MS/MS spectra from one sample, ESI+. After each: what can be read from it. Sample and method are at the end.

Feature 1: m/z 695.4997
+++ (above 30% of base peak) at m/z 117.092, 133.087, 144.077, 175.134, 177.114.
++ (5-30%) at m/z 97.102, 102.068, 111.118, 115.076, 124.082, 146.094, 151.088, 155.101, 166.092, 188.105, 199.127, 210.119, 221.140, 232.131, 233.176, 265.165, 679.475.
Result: Fragments with one fitting formula: 111.118 C8H15+, 97.102 C7H13+. No confident formula. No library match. Elutes at 22.2 min.

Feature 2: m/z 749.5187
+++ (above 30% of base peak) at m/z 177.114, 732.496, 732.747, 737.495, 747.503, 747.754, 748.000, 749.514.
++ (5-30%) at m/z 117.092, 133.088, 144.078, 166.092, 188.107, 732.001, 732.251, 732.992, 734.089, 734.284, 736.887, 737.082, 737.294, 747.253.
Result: Mass differences fit NH3 to 732.496. No confident formula. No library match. Elutes at 29.2 min.

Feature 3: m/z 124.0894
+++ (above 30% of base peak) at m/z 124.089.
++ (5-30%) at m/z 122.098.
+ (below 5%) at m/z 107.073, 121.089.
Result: Ion formula probably C6H10N3+. Elutes at 22.9 min.

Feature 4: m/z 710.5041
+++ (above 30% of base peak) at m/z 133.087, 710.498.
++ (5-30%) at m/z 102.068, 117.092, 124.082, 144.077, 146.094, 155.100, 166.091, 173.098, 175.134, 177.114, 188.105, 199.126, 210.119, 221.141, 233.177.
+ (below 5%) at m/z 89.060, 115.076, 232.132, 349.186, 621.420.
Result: Fragments with one fitting formula: 89.060 C4H9O2+. No confident formula. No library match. Elutes at 22.1 min.

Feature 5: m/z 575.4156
+++ (above 30% of base peak) at m/z 575.417 [precursor].
++ (5-30%) at m/z 102.069, 117.092 [C6H13O2+], 124.082, 133.087, 177.115.
+ (below 5%) at m/z 97.101 [C7H13+], 111.118 [C8H15+], 115.077 [C6H11O2+], 118.095, 144.078, 146.096, 155.101, 166.093, 168.110, 175.132, 178.117, 188.102, 210.115, 221.141, 232.113, 233.176.
Result: Ion formula probably C29H60NaO9+. This ion alone may not settle the call. Confidence 0.69. Elutes at 22.2 min.

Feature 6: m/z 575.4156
+++ (above 30% of base peak) at m/z 575.417 [precursor].
++ (5-30%) at m/z 102.068, 117.091 [C6H13O2+], 124.081, 133.086, 144.079, 155.100, 175.133, 177.114.
+ (below 5%) at m/z 89.062 [C4H9O2+], 111.117 [C8H15+], 115.076 [C6H11O2+], 146.096, 162.110, 165.084, 166.091, 188.105, 221.140.
Result: Ion formula probably C29H60NaO9+. This ion alone may not settle the call. Confidence 0.65. Elutes at 22.3 min.

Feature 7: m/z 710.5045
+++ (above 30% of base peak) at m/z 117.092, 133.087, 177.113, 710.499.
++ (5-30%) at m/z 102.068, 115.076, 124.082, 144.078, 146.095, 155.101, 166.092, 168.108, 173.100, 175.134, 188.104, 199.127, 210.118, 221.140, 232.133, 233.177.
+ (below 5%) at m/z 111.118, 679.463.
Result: Fragments with one fitting formula: 111.118 C8H15+. No confident formula. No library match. Elutes at 22.0 min.

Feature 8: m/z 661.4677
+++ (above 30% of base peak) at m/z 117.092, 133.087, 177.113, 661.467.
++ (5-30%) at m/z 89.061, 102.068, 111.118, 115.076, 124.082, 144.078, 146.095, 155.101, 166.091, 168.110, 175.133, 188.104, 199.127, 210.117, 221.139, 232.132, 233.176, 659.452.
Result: Fragments with one fitting formula: 111.118 C8H15+, 89.061 C4H9O2+. No confident formula. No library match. Elutes at 22.2 min.

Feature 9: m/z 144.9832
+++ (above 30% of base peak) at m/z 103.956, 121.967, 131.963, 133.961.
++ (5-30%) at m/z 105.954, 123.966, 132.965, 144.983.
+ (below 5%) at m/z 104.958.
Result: Likely inorganic or metal-containing ion. Confidence 0.80. Elutes at 28.5 min.

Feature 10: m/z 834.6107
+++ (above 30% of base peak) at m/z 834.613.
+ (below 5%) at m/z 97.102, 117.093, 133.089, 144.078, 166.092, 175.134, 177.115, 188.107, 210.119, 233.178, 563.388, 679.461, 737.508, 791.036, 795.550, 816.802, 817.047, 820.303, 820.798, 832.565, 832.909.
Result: Fragments with one fitting formula: 97.102 C7H13+. No confident formula. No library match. Elutes at 29.3 min.

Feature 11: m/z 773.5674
+++ (above 30% of base peak) at m/z 117.092 [C6H13O2+], 133.088, 144.078, 166.092, 175.135, 177.114, 188.105, 210.119, 771.910.
++ (5-30%) at m/z 111.118 [C8H15+], 115.077 [C6H11O2+], 124.084, 155.101, 199.129, 221.141, 232.133, 233.178, 254.148, 621.429, 679.463, 737.512, 760.704.
Result: Likely formula C39H80O14 ([M+H]+, ion C39H81O14+). Likely class: Organooxygen compounds. Confidence 0.79. Elutes at 29.5 min.

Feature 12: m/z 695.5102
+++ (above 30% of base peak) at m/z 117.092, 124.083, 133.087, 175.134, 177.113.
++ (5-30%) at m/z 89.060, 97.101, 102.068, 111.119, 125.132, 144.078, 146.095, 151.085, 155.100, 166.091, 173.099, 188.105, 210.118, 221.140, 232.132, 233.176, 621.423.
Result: Fragments with one fitting formula: 125.132 C9H17+, 111.119 C8H15+, 97.101 C7H13+, 89.060 C4H9O2+. No confident formula. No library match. Elutes at 22.5 min.

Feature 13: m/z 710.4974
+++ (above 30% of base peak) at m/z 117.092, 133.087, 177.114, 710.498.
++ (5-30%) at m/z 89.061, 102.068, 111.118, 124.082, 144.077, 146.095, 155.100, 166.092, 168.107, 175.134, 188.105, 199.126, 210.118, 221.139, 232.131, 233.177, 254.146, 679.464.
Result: Fragments with one fitting formula: 111.118 C8H15+, 89.061 C4H9O2+. No confident formula. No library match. Elutes at 21.9 min.

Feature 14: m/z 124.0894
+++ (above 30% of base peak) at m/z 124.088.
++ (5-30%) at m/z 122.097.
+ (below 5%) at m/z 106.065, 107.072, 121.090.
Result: Ion formula probably C6H10N3+. Elutes at 23.0 min.

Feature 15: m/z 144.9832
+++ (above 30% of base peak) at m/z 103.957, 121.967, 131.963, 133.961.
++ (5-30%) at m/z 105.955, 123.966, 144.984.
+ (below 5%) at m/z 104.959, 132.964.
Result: Likely inorganic or metal-containing ion. Confidence 0.80. Elutes at 28.7 min.

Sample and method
Organism: Nostoc calcicola
Mass spectrometer: impact
Preparation in this study: Cyanobacterial extracts fractionated by activity-guided chromatography; bioactive fractions analysed by LC-HRMS/MS (Bruker impact QTOF) and GNPS dereplication.
Fraction: BB3
Data set: Fractionation of strain 142 and 5
Repository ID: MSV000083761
